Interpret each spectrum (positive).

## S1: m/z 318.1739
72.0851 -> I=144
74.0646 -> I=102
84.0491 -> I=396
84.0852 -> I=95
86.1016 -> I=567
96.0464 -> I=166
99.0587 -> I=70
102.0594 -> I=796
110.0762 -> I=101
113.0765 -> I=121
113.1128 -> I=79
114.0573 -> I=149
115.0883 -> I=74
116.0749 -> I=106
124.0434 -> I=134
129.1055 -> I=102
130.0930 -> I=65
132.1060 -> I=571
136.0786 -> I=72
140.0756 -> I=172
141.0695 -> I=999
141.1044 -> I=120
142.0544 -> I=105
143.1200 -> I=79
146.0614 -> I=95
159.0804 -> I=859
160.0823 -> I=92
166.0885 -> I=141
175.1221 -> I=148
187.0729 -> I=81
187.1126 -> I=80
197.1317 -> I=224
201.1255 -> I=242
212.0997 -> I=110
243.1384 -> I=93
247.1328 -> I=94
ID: Reads as calcium adduct ion (CaC17H28NO2+). Confidence 0.58. Retention 2.4 min.

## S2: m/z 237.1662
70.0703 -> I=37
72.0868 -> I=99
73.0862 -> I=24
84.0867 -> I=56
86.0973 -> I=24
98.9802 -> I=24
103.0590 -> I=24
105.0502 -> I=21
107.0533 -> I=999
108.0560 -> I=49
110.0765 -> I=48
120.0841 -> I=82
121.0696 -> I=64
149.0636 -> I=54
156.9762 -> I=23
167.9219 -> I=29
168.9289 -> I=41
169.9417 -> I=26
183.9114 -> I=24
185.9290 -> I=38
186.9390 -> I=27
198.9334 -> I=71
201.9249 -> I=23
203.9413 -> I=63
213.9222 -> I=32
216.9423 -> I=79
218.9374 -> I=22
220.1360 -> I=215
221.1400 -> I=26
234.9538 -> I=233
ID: Tentative formulas, best first: C10H25N2O2S+ 0.14. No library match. Retention 1.9 min.

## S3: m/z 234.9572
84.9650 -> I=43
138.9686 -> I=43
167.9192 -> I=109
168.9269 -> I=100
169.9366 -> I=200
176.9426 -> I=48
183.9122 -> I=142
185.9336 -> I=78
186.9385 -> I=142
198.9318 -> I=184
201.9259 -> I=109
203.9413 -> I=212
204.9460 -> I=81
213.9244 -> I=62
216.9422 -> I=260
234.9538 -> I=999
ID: Likely inorganic or metal-containing ion. Confidence 0.80. Retention 0.2 min.

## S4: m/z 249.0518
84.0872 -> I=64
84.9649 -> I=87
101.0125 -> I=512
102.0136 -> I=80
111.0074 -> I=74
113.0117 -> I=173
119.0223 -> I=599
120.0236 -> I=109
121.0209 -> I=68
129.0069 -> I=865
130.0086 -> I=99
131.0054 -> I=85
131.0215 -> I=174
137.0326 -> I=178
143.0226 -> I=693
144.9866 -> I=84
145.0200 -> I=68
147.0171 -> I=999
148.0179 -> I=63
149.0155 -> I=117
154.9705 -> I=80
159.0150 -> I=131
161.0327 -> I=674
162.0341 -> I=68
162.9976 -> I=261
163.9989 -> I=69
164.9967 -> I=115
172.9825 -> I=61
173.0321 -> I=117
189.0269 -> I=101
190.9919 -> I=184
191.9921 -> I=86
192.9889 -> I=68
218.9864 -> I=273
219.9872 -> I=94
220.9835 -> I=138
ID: Reads as calcium adduct ion (CaC11H14N2Cl+). Confidence 0.58. Retention 0.3 min.

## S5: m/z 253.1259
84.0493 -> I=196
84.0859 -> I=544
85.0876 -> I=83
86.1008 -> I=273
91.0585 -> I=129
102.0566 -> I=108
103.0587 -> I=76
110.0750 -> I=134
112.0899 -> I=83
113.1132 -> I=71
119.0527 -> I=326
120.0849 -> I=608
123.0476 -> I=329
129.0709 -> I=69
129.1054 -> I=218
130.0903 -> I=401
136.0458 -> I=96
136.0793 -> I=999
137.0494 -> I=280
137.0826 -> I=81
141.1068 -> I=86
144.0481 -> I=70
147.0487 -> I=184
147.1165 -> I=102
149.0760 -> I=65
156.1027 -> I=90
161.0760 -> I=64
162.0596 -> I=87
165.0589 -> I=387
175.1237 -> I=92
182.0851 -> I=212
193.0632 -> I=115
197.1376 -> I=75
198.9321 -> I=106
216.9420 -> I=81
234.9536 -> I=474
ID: No confident formula. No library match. Retention 0.9 min.

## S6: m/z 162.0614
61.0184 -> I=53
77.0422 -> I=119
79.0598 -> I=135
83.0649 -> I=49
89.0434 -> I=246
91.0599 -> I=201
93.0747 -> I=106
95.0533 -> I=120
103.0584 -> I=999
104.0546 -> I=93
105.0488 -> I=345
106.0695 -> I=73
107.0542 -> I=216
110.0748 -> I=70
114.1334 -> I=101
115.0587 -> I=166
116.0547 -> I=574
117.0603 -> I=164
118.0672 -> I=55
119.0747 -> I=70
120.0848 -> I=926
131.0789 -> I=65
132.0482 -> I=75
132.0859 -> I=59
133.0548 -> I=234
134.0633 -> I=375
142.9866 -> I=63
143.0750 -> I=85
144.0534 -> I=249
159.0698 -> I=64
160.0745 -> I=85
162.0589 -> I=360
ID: C6H12NO2S+; most likely C6H11NO2S as [M+H]+. No structure assigned. Retention 0.9 min.

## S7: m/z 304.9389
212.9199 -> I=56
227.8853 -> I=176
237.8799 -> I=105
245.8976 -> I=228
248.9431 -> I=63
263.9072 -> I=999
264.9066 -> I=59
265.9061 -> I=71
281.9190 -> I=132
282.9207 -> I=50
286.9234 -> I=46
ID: Likely inorganic or metal-containing ion. Confidence 0.80. Retention 0.2 min.

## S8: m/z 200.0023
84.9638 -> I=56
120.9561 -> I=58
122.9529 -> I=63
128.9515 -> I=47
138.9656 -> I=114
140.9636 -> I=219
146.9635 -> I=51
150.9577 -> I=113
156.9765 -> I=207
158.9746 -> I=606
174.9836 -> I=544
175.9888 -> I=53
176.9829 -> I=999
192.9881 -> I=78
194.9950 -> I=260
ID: Likely inorganic or metal-containing ion. Confidence 0.80. Retention 0.1 min.

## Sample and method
Species: Mus musculus
Instrument: impact
Study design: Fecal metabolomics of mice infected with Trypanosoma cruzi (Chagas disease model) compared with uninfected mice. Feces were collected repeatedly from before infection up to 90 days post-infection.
Method: LC-MS C18 positive ESI, maXis Impact
Health: healthy
Time: day 64 post-infection
Infection phase: post
Latitude and longitude as deposited: 32.84 N, 117.26 W
Extract: 50% methanol
Material: feces
Treatment: uninfected control
